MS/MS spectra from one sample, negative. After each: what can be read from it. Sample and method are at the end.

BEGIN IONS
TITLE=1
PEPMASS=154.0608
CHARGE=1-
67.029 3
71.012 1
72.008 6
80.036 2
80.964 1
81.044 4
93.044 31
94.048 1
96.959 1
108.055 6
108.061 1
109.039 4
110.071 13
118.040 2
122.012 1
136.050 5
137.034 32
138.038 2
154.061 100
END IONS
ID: Best ion formula, uncertain: C6H8N3O2-. The call may need more than this one scan. Eluted at 14.3 min. Collision energy 35.

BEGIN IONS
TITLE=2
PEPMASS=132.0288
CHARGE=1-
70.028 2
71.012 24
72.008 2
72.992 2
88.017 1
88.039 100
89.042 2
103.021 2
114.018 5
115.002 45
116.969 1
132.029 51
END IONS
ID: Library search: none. Formula: undetermined. Mass differences fit NH3 to 115.002, CO2 to 88.039. Low-mass fragments fit 115.002 C4H3O4-. Eluted at 13.7 min. Collision energy 35.

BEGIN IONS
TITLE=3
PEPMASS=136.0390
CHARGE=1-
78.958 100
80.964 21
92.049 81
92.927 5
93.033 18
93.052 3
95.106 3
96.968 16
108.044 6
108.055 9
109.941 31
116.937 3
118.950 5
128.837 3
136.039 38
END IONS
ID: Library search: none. Formula: undetermined. Mass differences fit HNCO to 93.033, CO2 to 92.049. Eluted at 14.3 min. Collision energy 35.

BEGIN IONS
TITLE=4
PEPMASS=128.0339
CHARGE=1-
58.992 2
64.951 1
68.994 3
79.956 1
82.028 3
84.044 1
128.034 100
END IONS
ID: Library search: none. Formula: undetermined. Mass differences fit CO2 to 84.044, CH2O2 to 82.028. Eluted at 13.8 min. Collision energy 35.

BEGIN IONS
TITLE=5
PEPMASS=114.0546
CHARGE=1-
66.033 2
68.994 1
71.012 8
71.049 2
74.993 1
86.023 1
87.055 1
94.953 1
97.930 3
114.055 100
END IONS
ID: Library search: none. Formula: undetermined. Mass differences fit HNCO to 71.049. Eluted at 14.4 min. Collision energy 35.

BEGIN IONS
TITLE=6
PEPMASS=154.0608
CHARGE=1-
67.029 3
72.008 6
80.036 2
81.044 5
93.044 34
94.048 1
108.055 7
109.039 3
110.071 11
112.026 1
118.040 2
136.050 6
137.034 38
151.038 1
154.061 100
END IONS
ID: Best ion formula, uncertain: C6H8N3O2-. The call may need more than this one scan. Eluted at 13.9 min. Collision energy 35.

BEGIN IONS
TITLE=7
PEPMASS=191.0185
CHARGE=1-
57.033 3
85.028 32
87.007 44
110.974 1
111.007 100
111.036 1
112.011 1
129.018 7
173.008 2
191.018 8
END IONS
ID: Best ion formula, uncertain: C6H7O7-. The call may need more than this one scan. Eluted at 14.5 min. Collision energy 35.

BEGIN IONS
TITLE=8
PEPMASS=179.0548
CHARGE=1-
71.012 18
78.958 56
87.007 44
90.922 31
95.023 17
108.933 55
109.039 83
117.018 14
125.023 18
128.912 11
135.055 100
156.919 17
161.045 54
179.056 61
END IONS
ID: Composition C6H11O6-; not identified further. Some main peaks are unassigned, so the spectrum may be mixed. The spectrum may be mixed. Eluted at 14.3 min. Collision energy 35.

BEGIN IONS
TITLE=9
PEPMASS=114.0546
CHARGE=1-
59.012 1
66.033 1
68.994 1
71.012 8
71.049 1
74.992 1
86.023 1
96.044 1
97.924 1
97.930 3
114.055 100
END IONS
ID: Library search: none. Formula: undetermined. Mass differences fit H2O to 96.044, C2H4 to 86.023, HNCO to 71.049. Eluted at 14.0 min. Collision energy 35.

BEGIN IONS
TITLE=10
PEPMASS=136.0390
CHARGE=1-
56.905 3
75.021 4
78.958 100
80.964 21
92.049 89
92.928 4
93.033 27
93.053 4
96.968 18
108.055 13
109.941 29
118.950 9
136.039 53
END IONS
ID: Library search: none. Formula: undetermined. Mass differences fit HNCO to 93.033, CO2 to 92.049. Eluted at 13.7 min. Collision energy 35.

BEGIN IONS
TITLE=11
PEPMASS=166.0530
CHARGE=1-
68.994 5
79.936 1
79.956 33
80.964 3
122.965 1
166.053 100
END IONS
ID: Reads as inorganic or metal-containing ion. A better scan would help confirm this. Eluted at 13.9 min. Collision energy 35.

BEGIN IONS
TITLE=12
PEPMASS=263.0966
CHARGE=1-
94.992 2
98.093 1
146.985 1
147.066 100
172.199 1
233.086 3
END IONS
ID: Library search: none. Formula candidates: C12H15N4OS- (71% of fragment height); C11H19O5S- (71% of fragment height). Eluted at 13.7 min. Collision energy 35.

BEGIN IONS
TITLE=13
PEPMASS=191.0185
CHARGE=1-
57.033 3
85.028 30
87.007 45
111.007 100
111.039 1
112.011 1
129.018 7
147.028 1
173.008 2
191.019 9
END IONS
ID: Best ion formula, uncertain: C6H7O7-. The call may need more than this one scan. Eluted at 13.7 min. Collision energy 35.

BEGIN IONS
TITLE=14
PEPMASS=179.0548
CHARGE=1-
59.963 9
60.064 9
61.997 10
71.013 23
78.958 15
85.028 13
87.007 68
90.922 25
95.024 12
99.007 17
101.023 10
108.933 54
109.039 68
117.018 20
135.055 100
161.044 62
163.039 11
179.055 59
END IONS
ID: Composition C6H11O6-; not identified further. The spectrum may be mixed. Eluted at 13.9 min. Collision energy 35.

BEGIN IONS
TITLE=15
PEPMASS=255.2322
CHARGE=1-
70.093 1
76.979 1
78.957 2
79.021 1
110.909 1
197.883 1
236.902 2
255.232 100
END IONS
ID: Best ion formula, uncertain: C16H31O2-. Eluted at 13.8 min. Collision energy 35.

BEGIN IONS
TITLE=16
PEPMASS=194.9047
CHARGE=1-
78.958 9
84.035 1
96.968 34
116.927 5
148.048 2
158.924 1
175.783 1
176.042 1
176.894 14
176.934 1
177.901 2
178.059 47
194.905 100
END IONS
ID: Reads as inorganic or metal-containing ion. Eluted at 13.8 min. Collision energy 35.

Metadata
Source: Saccharomyces cerevisiae
Acquired on: Thermo Q Exactive Orbitrap
Sample metadata: genotype: wild type; medium: yeast Synthetic Complete Medium; material: yeast cells; extract: 80% methanol
Project: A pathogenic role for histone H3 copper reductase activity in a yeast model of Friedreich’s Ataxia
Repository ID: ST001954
